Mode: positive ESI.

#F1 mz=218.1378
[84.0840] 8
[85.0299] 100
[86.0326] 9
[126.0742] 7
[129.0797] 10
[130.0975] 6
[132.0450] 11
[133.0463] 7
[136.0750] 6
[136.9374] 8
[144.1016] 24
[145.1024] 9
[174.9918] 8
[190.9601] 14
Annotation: Composition C10H20NO4+; not identified further. tR 0.4 min.

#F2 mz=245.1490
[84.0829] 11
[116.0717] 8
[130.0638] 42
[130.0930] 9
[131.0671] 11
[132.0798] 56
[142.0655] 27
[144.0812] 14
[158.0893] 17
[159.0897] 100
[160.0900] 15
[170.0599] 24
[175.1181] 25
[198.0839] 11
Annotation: Best ion formula, uncertain: C11H21N2O4+. This spectrum alone may not be enough to confirm it. tR 0.8 min.

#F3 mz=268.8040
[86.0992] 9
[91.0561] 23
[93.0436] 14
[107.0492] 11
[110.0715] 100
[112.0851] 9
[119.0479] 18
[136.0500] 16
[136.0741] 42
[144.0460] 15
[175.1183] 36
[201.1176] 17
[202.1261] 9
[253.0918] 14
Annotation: Not annotated. tR 1.1 min.

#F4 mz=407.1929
[116.0697] 29 (C5H10NO2+)
[120.0809] 44 (C8H10N+)
[139.0835] 7
[157.0968] 10 (C7H13N2O2+)
[177.1008] 100 (C10H13N2O+)
[178.1011] 6
[185.0939] 10 (C11H11N3+•)
[203.1014] 44 (C8H15N2O4+)
[205.0938] 8
[213.0859] 15 (C9H13N2O4+)
[219.1073] 7 (C7H15N4O4+)
[246.1227] 6 (C13H16N3O2+)
[292.1274] 8 (C14H18N3O4+)
[308.0899] 7
Annotation: Best ion formula, uncertain: C19H27N4O6+. A better scan would help confirm this. Confidence 0.73. tR 2.4 min.
Ranked candidates for C19H26N4O6 [M+H]+: 22% NCC(=O)NC(Cc1ccccc1)C(=O)NC(CO)C(=O)N1CCCC1C(=O)O | 3% NC(Cc1ccccc1)C(=O)NCC(=O)NC(CO)C(=O)N1CCCC1C(=O)O (in silico) | 75% other

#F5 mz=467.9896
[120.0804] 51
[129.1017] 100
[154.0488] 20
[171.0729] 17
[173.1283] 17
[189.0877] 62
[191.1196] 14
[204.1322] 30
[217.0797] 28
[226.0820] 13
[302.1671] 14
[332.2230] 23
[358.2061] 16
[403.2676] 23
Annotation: By mass alone: 120.0804 C8H10N+. Possible markers: 120.0804 (phenylalanine immonium). tR 2.8 min.

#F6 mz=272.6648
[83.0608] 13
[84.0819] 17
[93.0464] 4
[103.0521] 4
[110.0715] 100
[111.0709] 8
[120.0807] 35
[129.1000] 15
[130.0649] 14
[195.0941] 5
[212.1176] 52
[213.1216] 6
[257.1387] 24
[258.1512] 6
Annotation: Unassigned. tR 3.0 min.

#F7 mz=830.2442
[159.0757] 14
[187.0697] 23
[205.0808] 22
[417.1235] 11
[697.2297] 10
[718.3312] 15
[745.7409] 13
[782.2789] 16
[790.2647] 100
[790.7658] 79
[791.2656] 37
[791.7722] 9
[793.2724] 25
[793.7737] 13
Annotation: By mass alone: 159.0757 C6H11N2O3+. tR 3.0 min.

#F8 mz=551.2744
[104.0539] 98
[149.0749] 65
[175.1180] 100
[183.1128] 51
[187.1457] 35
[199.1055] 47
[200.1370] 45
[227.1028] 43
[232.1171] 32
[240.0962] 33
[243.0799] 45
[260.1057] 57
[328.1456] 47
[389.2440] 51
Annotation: No confident match or formula. tR 3.2 min.

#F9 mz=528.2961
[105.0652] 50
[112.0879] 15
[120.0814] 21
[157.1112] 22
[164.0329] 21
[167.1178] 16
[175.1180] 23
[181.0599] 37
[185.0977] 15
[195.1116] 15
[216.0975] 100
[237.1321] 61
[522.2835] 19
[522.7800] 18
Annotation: By mass alone: 120.0814 C8H10N+, 105.0652 C3H9N2O2+. Possible markers: 120.0814 (phenylalanine immonium). tR 3.3 min.

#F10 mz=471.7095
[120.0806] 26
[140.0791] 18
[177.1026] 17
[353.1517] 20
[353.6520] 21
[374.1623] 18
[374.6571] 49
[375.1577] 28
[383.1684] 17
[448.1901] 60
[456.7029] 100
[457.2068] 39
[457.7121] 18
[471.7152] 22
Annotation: By mass alone: 120.0806 C8H10N+. Possible markers: 120.0806 (phenylalanine immonium). tR 3.5 min.

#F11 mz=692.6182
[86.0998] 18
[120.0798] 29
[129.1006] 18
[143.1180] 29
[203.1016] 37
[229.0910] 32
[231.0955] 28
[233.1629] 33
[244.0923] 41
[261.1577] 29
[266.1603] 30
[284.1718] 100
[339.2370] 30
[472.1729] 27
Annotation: By mass alone: 143.1180 C7H15N2O+, 120.0798 C8H10N+. Possible markers: 120.0798 (phenylalanine immonium). tR 3.6 min.

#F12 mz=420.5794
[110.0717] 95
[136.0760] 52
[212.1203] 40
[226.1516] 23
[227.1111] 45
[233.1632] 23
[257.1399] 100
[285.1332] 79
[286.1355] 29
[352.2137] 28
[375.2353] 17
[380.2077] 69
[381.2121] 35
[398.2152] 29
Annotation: By mass alone: 136.0760 C8H10NO+. Possible markers: 136.0760 (tyrosine immonium). tR 3.7 min.

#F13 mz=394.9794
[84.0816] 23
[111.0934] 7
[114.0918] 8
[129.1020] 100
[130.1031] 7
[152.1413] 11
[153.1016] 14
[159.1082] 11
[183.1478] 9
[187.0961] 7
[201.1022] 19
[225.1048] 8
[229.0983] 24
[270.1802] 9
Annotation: By mass alone: 114.0918 C6H12NO+, 84.0816 C5H10N+. Possible markers: 84.0816 (lysine or pipecolate immonium). tR 3.9 min.

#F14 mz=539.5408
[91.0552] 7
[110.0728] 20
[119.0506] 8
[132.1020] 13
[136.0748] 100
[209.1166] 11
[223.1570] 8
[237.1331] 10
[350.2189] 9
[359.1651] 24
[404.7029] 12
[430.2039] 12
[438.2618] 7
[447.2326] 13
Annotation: By mass alone: 132.1020 C6H14NO2+. tR 3.9 min.

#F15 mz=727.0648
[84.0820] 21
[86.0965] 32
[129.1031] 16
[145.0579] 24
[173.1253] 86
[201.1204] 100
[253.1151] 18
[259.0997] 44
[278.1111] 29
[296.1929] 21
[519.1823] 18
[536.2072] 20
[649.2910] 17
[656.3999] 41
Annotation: By mass alone: 86.0965 C5H12N+. Possible markers: 86.0965 (leucine or isoleucine immonium). tR 4.1 min.

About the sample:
Organism or sample type: Mus musculus
Acquired on: impact
Method: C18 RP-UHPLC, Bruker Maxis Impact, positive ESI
Health: colorectal cancer
Material: caecum tissue
Extract: methanol-water (1:1)
Study: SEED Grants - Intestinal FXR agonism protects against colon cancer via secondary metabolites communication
